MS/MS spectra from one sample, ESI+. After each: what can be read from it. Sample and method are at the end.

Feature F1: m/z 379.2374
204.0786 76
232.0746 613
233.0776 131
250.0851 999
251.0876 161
Tentatively Octocrylene, CCCCC(CC)COC(=O)C(C#N)=C(c1ccccc1)c1ccccc1 (C24H27NO2, [M+NH4]+). This scan alone may not settle the call. Retention 454 s.
Possible structures for C24H27NO2 [M+NH4]+ (probability): 0.52 Octocrylene, CCCCC(CC)COC(=O)C(C#N)=C(c1ccccc1)c1ccccc1 | 0.48 other

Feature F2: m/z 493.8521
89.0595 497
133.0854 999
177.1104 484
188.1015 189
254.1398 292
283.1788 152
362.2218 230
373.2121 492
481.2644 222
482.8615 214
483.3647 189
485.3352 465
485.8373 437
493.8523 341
Fragments with one fitting formula: 89.0595 C4H9O2+. Commonly read as 89.0595 (polyethylene glycol unit), though other structures fit. Retention 482 s.

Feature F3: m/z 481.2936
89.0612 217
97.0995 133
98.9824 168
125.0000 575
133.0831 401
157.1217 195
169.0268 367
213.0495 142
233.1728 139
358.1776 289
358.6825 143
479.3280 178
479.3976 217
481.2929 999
Fragments with one fitting formula: 97.0995 C7H13+. Retention 461 s.

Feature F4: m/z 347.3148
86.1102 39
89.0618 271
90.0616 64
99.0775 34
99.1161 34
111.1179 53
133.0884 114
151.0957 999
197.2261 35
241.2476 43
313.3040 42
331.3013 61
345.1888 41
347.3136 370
Tentatively 2-[2-(2-tetradecoxyethoxy)ethoxy]ethanol, CCCCCCCCCCCCCCOCCOCCOCCO or a related isomer (C20H42O4, [M+H]+). Likely class: Organooxygen compounds. This scan alone may not settle the call. Retention 458 s.
Possible structures for C20H42O4 [M+H]+ (probability): 0.58 2-[2-(2-tetradecoxyethoxy)ethoxy]ethanol, CCCCCCCCCCCCCCOCCOCCOCCO | 0.42 other

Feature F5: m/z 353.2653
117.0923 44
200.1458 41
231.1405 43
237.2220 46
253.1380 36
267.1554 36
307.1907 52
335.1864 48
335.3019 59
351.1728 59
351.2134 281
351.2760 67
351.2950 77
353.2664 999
Best ion formula, uncertain: C19H38NaO4+. Another ion of the same compound would help confirm this. Retention 448 s.

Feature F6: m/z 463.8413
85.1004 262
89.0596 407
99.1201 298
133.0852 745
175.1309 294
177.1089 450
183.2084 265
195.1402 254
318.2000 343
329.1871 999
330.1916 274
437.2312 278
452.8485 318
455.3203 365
Fragments with one fitting formula: 89.0596 C4H9O2+, 85.1004 C6H13+. Commonly read as 89.0596 (polyethylene glycol unit), though other structures fit. Retention 523 s.

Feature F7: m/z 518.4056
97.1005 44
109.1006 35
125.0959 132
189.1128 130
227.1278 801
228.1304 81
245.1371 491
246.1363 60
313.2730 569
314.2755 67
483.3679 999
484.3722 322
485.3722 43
Neutral losses: H2O + NH3 to 483.3679. Peaks explained: 483.3679 C28H51O6+, 227.1278 C12H19O4+. Best ion formula, uncertain: C28H56NO7+. Retention 487 s.

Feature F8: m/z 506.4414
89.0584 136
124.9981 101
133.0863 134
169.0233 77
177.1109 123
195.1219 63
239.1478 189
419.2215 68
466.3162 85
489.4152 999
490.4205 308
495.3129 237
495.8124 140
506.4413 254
Neutral losses: NH3 to 489.4152. Ion C28H60NO6+, likely [M+NH4]+ of C28H56O6; structure open. This scan alone may not settle the call. Retention 503 s.
Possible structures for C28H56O6 [M+NH4]+ (probability): 0.41 CCCCCCCCC=CCCCCCCCCOCCOCCOCCOCCOCCO | 0.59 other

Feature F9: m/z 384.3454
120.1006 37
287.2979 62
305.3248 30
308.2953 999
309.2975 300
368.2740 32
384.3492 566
Tentative formulas, best first: C23H46NO3+ 0.56. If right, neutral C23H45NO3, [M+H]+. Retention 445 s.

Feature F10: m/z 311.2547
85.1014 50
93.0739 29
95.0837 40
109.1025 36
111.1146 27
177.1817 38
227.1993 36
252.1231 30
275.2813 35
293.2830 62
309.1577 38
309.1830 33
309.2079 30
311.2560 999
Composition C17H36NaO3+; not identified further. Another ion of the same compound would help confirm this. Retention 438 s.

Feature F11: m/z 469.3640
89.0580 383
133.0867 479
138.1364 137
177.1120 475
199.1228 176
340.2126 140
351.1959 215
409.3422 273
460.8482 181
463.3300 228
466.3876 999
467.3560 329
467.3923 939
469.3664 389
Neutral losses: C2H4O2 to 409.3422. Best ion formula, uncertain: C31H49O3+. This scan alone may not settle the call. Much of the strong signal is not assigned to this ion. Retention 484 s.

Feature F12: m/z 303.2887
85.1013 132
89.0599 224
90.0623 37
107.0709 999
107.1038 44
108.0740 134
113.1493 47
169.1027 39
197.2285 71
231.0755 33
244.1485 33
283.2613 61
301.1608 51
Ion C18H39O3+, likely [M+H]+ of C18H38O3; structure open. This scan alone may not settle the call. Retention 459 s.
Possible structures for C18H38O3 [M+H]+ (probability): 0.41 2-(2-tetradecoxyethoxy)ethanol, CCCCCCCCCCCCCCOCCOCCO | 0.59 other

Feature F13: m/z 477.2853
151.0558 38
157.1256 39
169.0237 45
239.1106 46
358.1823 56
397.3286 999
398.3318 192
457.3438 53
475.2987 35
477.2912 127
Neutral losses: SO3 to 397.3286. Best ion formula, uncertain: C22H46NaO7S+. Likely class: Organic sulfuric acids and derivatives. Retention 466 s.
Possible structures for C22H46O7S [M+Na]+ (probability): 0.38 2-[2-(2-hexadecoxyethoxy)ethoxy]ethyl hydrogen sulfate, CCCCCCCCCCCCCCCCOCCOCCOCCOS(=O)(=O)O | 0.62 other

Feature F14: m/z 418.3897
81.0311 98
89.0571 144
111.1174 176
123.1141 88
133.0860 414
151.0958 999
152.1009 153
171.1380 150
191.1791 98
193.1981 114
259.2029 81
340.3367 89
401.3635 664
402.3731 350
Neutral losses: NH3 to 401.3635. Peaks explained: 401.3635 C24H49O4+, 151.0958 C6H15O4+. Likely 2-[2-[2-[(Z)-octadec-9-enoxy]ethoxy]ethoxy]ethanol, CCCCCCCCC=CCCCCCCCCOCCOCCOCCO or a close isomer (C24H48O4, [M+NH4]+). Retention 507 s.
Possible structures for C24H48O4 [M+NH4]+ (probability): 0.71 2-[2-[2-[(Z)-octadec-9-enoxy]ethoxy]ethoxy]ethanol, CCCCCCCCC=CCCCCCCCCOCCOCCOCCO | 0.29 other

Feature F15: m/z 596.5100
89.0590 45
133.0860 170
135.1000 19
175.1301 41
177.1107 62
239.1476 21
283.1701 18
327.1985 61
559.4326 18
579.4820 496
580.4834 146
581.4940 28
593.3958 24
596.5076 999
Neutral losses: NH3 to 579.4820. Fragments: 579.4820 C32H67O8+, 327.1985 C14H31O8+, 239.1476 C10H23O6+. Tentatively CCCCCCCCCCCCCCCCCCOCCOCCOCCOCCOCCOCCOCCO or a related isomer (C32H66O8, [M+NH4]+). Retention 534 s.
Possible structures for C32H66O8 [M+NH4]+ (probability): 0.42 CCCCCCCCCCCCCCCCCCOCCOCCOCCOCCOCCOCCOCCO | 0.58 other

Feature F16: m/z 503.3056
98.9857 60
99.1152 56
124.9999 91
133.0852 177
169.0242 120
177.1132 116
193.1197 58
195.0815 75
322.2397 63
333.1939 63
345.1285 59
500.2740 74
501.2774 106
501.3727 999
Best ion formula, uncertain: C22H47O12+. This scan alone may not settle the call. Much of the strong signal is not assigned to this ion. Retention 465 s.

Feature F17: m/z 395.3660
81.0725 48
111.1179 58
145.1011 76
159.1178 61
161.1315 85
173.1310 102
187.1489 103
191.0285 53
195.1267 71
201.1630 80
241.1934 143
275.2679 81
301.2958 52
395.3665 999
Main product ions: 241.1934 C18H25+, 201.1630 C15H21+, 173.1310 C13H17+, 161.1315 C12H17+, 145.1011 C11H13+. Composition C29H47+; not identified further. Retention 529 s.

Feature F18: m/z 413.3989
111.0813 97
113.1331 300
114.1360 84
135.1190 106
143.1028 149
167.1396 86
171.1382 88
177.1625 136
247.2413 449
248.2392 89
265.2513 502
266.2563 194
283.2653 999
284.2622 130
Fragments with one fitting formula: 171.1382 C10H19O2+, 113.1331 C8H17+. Retention 568 s.

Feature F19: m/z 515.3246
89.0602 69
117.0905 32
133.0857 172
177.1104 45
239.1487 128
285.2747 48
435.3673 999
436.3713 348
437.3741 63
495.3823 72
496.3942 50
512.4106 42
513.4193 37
Neutral losses: SO3 to 435.3673. Peaks explained: 435.3673 C24H51O6+, 239.1487 C10H23O6+, 177.1104 C8H17O4+, 133.0857 C6H13O3+, 89.0602 C4H9O2+. Tentatively CCCCCCCCCCCCCCOCCOCCOCCOCCOCCOS(=O)(=O)O or a related isomer (C24H50O9S, [M+H]+). Likely class: Organic sulfuric acids and derivatives. Retention 423 s.
Possible structures for C24H50O9S [M+H]+ (probability): 0.60 CCCCCCCCCCCCCCOCCOCCOCCOCCOCCOS(=O)(=O)O | 0.40 other

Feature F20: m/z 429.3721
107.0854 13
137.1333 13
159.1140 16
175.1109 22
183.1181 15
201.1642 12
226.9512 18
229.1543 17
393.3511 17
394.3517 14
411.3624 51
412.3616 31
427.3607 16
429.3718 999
Neutral losses: 2 H2O to 393.3511. Composition C29H49O2+; not identified further. Retention 537 s.

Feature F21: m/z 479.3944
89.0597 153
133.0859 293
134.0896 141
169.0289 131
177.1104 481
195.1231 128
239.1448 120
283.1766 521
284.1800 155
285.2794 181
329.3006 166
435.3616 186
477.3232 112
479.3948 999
Ion C26H55O7+, likely [M+H]+ of C26H54O7; structure open. Retention 456 s.

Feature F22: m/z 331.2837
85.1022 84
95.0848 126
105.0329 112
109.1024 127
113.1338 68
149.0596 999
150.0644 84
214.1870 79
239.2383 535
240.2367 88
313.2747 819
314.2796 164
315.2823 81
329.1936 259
Composition C19H39O4+; not identified further. This scan alone may not settle the call. Retention 448 s.

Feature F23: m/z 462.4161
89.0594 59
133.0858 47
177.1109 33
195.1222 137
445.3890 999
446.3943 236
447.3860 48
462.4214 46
Neutral losses: NH3 to 445.3890. Peaks explained: 445.3890 C26H53O5+, 195.1222 C8H19O5+. Tentatively 2-[2-[2-(2-octadec-9-enoxyethoxy)ethoxy]ethoxy]ethanol, CCCCCCCCC=CCCCCCCCCOCCOCCOCCOCCO or a related isomer (C26H52O5, [M+NH4]+). Likely class: Organooxygen compounds. Retention 505 s.
Possible structures for C26H52O5 [M+NH4]+ (probability): 0.63 2-[2-[2-(2-octadec-9-enoxyethoxy)ethoxy]ethoxy]ethanol, CCCCCCCCC=CCCCCCCCCOCCOCCOCCOCCO | 0.37 other

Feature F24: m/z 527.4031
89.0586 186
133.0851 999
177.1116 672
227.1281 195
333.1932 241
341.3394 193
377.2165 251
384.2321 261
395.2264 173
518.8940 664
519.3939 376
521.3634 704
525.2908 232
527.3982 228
Fragments with one fitting formula: 89.0586 C4H9O2+. Commonly read as 89.0586 (polyethylene glycol unit), though other structures fit. Retention 518 s.

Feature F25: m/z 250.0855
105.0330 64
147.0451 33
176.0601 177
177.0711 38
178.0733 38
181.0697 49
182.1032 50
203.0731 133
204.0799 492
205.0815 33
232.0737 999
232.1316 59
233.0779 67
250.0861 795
Neutral losses: H2O to 232.0737, CH2O2 to 204.0799. Assigned ions: 232.0737 C16H10NO+, 204.0799 C15H10N+, 105.0330 C7H5O+. Tentatively 2-Cyano-3,3-diphenylacrylic acid, N#CC(C(=O)O)=C(c1ccccc1)c1ccccc1 (C16H11NO2, [M+H]+). Retention 454 s.
Possible structures for C16H11NO2 [M+H]+ (probability): 0.64 2-Cyano-3,3-diphenylacrylic acid, N#CC(C(=O)O)=C(c1ccccc1)c1ccccc1 | 0.36 other

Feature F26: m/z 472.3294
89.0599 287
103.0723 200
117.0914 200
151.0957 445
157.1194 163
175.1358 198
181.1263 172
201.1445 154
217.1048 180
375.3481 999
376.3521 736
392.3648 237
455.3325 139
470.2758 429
Fragments with one fitting formula: 117.0914 C6H13O2+, 89.0599 C4H9O2+. Commonly read as 89.0599 (polyethylene glycol unit), though other structures fit. Retention 467 s.

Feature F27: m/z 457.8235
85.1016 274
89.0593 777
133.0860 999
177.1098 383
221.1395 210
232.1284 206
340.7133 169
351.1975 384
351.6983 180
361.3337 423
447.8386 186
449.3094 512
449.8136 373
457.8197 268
Fragments with one fitting formula: 133.0860 C6H13O3+, 89.0593 C4H9O2+, 85.1016 C6H13+. Commonly read as 133.0860 (polyethylene glycol unit), 89.0593 (polyethylene glycol unit), though other structures fit. Retention 444 s.

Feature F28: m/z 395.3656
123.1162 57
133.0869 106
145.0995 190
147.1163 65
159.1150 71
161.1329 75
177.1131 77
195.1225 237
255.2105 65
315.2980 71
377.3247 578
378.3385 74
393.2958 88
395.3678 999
Best ion formula, uncertain: C29H47+. This scan alone may not settle the call. Retention 439 s.

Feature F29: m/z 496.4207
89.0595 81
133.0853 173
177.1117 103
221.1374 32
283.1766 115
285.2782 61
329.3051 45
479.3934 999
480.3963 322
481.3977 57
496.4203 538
Neutral losses: NH3 to 479.3934. Tentatively 3,6,9,12,15,18-Hexaoxadotriacontan-1-ol, CCCCCCCCCCCCCCOCCOCCOCCOCCOCCOCCO or a related isomer (C26H54O7, [M+NH4]+). Likely class: Organooxygen compounds. Retention 454 s.
Possible structures for C26H54O7 [M+NH4]+ (probability): 0.67 3,6,9,12,15,18-Hexaoxadotriacontan-1-ol, CCCCCCCCCCCCCCOCCOCCOCCOCCOCCOCCO | 0.33 other

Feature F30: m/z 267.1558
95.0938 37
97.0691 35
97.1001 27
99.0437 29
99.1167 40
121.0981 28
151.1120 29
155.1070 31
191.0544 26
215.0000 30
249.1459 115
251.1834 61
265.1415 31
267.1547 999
Neutral losses: C6H10O4 to 121.0981. Best ion formula, uncertain: C13H24NaO4+. This scan alone may not settle the call. Retention 435 s.
Possible structures for C13H24O4 [M+Na]+ (probability): 0.11 6-(1-hydroxybutyl)-2,2,6-trimethyloxane-3-carboxylic acid, CCCC(O)C1(C)CCC(C(=O)O)C(C)(C)O1 | 0.07 CC(C)C(O)C1(C)CCC(C(=O)O)C(C)(C)O1 | 0.82 other

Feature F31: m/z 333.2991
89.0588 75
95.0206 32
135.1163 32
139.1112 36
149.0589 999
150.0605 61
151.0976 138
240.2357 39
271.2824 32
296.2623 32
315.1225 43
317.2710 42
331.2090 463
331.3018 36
Best ion formula, uncertain: C19H41O4+. This scan alone may not settle the call. Retention 438 s.

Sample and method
Species named by the depositors: Homo sapiens
Acquired on: maXis
Preparation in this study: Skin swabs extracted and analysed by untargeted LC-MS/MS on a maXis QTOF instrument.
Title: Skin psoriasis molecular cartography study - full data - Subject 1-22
Keywords: Skin, Psoriasis
